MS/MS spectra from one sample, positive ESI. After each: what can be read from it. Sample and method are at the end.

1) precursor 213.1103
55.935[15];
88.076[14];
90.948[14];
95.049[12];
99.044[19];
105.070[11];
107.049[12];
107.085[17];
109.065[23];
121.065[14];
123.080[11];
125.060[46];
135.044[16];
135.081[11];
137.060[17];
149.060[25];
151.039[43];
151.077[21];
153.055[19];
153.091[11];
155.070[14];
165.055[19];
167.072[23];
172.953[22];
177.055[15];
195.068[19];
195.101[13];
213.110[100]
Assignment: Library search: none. No formula scored well. Small ions: 107.085 C8H11+, 105.070 C8H9+, 88.076 C4H10NO+. It comes off at 0.9 min.

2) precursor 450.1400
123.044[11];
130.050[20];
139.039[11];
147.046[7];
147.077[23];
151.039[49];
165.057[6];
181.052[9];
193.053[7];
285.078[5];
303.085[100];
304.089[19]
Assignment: Tentative composition C21H24NO10+. It comes off at 0.9 min.
Fragment ions: 303.085 = C16H15O6+; 151.039 = C8H7O3+; 139.039 = C7H7O3+; 130.050 = C5H8NO3+; 123.044 = C7H7O2+
Candidates for C21H23NO10 [M+H]+, with the chance of each: O=C(O)CCC(NCc1c(O)cc(O)c2c1OC(c1ccc(O)c(O)c1)C(O)C2)C(=O)O (in silico) 0.14; none of these 0.86

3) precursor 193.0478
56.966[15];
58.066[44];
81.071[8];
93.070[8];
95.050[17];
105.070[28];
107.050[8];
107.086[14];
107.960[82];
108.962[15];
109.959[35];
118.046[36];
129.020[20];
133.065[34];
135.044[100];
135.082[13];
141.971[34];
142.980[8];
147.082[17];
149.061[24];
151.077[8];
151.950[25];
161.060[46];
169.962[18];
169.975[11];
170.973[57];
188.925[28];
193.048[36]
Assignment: Tentative composition C8H10NaO4+. Another ion of the same compound would help confirm this. Some main peaks are unassigned, so the spectrum may be mixed. It comes off at 0.9 min.

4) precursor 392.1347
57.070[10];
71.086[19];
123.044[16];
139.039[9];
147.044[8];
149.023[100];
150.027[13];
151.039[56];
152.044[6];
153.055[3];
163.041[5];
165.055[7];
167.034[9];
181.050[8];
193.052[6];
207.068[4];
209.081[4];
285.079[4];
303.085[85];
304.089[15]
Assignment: Likely formula C19H18O8 ([M+NH4]+, ion C19H22NO8+). It comes off at 0.9 min.
Fragment ions: 303.085 = C16H15O6+ loss of C3H7NO2; 209.081 = C11H13O4+; 181.050 = C9H9O4+; 167.034 = C8H7O4+; 165.055 = C9H9O3+; 151.039 = C8H7O3+; 149.023 = C8H5O3+; 147.044 = C9H7O2+; 139.039 = C7H7O3+; 123.044 = C7H7O2+; 71.086 = C5H11+; 57.070 = C4H9+

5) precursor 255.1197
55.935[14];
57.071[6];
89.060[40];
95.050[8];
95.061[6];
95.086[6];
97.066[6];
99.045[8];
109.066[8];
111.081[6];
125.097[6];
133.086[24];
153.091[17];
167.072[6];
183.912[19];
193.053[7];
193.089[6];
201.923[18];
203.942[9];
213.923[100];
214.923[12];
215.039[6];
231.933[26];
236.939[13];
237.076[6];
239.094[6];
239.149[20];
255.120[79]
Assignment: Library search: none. No formula scored well. Small ions: 111.081 C7H11O+, 99.045 C5H7O2+, 97.066 C6H9O+, 95.086 C7H11+, 89.060 C4H9O2+, 57.071 C4H9+. It comes off at 0.9 min.

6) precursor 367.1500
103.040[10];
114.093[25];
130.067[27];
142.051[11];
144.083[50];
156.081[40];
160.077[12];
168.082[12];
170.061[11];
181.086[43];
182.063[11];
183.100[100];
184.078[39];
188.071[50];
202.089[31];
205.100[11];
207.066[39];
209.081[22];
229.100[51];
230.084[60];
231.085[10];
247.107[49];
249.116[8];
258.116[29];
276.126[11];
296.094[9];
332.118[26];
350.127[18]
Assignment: Composition C17H23N2O7+; not identified further. A better scan would help confirm this. It comes off at 0.9 min.

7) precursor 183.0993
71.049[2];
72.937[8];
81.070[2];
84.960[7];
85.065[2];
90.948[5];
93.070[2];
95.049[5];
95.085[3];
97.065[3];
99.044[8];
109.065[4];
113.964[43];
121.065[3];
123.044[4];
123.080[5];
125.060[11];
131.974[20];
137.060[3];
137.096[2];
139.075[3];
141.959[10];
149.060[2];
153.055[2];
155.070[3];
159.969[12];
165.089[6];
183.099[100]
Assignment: Tentative composition C6H11N6O+. A better scan would help confirm this. It comes off at 0.9 min.

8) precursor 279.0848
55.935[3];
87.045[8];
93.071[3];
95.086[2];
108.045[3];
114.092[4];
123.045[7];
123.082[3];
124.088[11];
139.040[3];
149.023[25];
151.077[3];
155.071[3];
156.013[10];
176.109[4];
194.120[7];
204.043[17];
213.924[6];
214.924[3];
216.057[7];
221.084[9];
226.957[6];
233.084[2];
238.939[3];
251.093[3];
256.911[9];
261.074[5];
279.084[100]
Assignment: Tentative composition C12H16NaO6+. Another ion of the same compound would help confirm this. It comes off at 0.9 min.

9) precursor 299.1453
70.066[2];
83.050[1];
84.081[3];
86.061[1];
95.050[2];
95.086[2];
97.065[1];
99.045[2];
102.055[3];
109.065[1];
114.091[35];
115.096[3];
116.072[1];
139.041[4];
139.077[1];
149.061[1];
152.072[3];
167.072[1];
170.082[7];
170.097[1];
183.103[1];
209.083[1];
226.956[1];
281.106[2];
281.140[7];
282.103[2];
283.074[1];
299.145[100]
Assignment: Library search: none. No formula scored well. Small ions: 152.072 C8H10NO2+, 102.055 C4H8NO2+, 95.050 C6H7O+, 84.081 C5H10N+, 70.066 C4H8N+. It comes off at 0.9 min.

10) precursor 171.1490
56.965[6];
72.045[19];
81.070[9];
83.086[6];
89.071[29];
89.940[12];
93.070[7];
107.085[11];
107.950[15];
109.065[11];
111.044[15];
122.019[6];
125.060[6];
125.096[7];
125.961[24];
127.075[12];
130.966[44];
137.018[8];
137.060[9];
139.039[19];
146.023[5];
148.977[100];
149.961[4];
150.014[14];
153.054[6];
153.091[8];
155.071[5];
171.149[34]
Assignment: Tentative composition C9H19N2O+. Some main peaks are unassigned, so the spectrum may be mixed. It comes off at 1.0 min.

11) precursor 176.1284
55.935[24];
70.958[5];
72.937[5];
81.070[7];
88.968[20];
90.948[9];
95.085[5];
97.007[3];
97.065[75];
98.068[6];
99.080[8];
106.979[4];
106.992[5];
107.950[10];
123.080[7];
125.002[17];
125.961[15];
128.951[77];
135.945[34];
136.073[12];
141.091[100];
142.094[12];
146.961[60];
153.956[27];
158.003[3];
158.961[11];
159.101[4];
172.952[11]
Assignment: Tentative composition C8H18NO3+. A better scan would help confirm this. Some main peaks are unassigned, so the spectrum may be mixed. It comes off at 1.0 min.

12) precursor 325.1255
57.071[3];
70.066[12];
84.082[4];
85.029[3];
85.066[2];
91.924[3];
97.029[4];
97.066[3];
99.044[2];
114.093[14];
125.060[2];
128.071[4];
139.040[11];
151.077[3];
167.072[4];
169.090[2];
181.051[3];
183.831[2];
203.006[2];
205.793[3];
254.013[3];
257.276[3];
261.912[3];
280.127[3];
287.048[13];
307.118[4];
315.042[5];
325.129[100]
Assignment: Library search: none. No formula scored well. Small ions: 151.077 C9H11O2+, 125.060 C7H9O2+, 97.066 C6H9O+, 97.029 C5H5O2+, 85.066 C5H9O+, 85.029 C4H5O2+, 84.082 C5H10N+, 70.066 C4H8N+, 57.071 C4H9+. It comes off at 1.0 min.

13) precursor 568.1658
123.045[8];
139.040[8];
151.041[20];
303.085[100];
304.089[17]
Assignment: Tentative composition C25H30NO14+. A better scan would help confirm this. It comes off at 1.0 min.
Fragment ions: 303.085 = C16H15O6+; 123.045 = C7H7O2+

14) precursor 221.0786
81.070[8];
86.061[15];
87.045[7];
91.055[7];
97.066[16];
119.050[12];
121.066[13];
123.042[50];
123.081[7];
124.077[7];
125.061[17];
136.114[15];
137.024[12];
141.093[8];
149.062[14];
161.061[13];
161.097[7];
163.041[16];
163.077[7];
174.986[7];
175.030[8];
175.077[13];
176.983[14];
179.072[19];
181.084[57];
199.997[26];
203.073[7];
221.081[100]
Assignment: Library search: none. No formula scored well. Small ions: 121.066 C8H9O+, 97.066 C6H9O+, 91.055 C7H7+, 87.045 C4H7O2+, 86.061 C4H8NO+, 81.070 C6H9+. It comes off at 1.0 min.

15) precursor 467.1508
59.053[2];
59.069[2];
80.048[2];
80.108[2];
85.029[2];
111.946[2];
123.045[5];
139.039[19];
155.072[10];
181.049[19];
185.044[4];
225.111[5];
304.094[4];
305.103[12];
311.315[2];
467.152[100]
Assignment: Likely formula C20H28O11 ([M+Na]+, ion C20H28NaO11+). Another ion of the same compound would help confirm this. It comes off at 1.0 min.
Fragment ions: 467.152 = precursor; 305.103 = C16H17O6+; 185.044 = C8H9O5+; 181.049 = C9H9O4+; 139.039 = C7H7O3+; 123.045 = C7H7O2+; 85.029 = C4H5O2+

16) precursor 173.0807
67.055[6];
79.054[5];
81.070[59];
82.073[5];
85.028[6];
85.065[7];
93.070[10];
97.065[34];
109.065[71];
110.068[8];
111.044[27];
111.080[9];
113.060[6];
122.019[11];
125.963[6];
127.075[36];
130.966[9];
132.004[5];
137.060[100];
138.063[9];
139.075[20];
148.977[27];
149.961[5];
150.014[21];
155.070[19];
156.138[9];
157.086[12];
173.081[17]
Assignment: Likely formula C8H12O4 ([M+H]+, ion C8H13O4+). It comes off at 1.0 min.
Fragment ions: 173.081 = precursor; 155.070 = C8H11O3+ loss of H2O; 137.060 = C8H9O2+ loss of 2 H2O; 127.075 = C7H11O2+ loss of CH2O2; 113.060 = C6H9O2+ loss of C2H4O2; 111.080 = C7H11O+ loss of CH2O3; 111.044 = C6H7O2+ loss of C2H6O2; 109.065 = C7H9O+ loss of CH2O2 + H2O; 97.065 = C6H9O+ loss of C2H4O3; 93.070 = C7H9+ loss of CH4O4; 85.065 = C5H9O+ loss of C3H4O3; 85.028 = C4H5O2+ loss of C4H8O2; 81.070 = C6H9+ loss of C2H4O4; 79.054 = C6H7+ loss of C2H6O4; 67.055 = C5H7+

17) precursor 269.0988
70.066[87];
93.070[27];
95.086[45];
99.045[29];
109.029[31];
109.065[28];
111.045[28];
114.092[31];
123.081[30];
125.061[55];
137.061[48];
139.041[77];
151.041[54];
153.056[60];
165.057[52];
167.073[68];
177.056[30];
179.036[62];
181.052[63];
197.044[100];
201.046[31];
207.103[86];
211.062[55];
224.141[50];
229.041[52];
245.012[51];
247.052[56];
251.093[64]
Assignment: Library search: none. No formula scored well. Small ions: 111.045 C6H7O2+, 109.065 C7H9O+, 99.045 C5H7O2+, 95.086 C7H11+, 93.070 C7H9+. It comes off at 1.0 min.

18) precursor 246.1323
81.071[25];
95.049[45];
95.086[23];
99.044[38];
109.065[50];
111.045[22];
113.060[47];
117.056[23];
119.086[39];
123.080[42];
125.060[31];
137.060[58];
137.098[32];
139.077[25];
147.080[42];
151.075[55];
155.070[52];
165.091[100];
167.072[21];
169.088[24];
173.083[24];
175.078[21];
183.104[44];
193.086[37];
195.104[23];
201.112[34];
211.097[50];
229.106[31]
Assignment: Tentative composition C11H20NO5+. It comes off at 1.0 min.
Fragment ions: 229.106 = C11H17O5+ loss of NH3; 211.097 = C11H15O4+ loss of H2O + NH3; 201.112 = C10H17O4+ loss of CH3NO; 193.086 = C11H13O3+ loss of 2 H2O + NH3; 165.091 = C10H13O2+ loss of CH7NO3; 155.070 = C8H11O3+ loss of C3H9NO2; 151.075 = C9H11O2+ loss of C2H9NO3; 147.080 = C10H11O+ loss of CH9NO4; 137.060 = C8H9O2+; 125.060 = C7H9O2+; 119.086 = C9H11+; 113.060 = C6H9O2+; 111.045 = C6H7O2+; 109.065 = C7H9O+; 99.044 = C5H7O2+; 95.086 = C7H11+; 95.049 = C6H7O+; 81.071 = C6H9+

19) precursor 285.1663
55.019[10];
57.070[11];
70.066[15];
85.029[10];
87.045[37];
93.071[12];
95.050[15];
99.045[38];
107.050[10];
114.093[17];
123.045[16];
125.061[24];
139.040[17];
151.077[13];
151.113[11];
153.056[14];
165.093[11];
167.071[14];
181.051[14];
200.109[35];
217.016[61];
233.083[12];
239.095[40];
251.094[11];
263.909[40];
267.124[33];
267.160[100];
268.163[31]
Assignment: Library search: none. No formula scored well. Small ions: 114.093 C6H12NO+, 99.045 C5H7O2+, 93.071 C7H9+, 87.045 C4H7O2+, 85.029 C4H5O2+, 70.066 C4H8N+, 57.070 C4H9+, 55.019 C3H3O+. It comes off at 1.0 min.

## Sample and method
Organism: Homo sapiens
Mass spectrometer: Q Exactive
Preparation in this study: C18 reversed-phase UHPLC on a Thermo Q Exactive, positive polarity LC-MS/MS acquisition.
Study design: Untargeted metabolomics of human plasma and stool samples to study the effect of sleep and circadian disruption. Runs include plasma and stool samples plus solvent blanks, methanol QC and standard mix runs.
Material: feces
Method: C18 RP-UHPLC, positive mode, Q Exactive
Title: ONR HumanStudy
Keywords: Sleep
Accession: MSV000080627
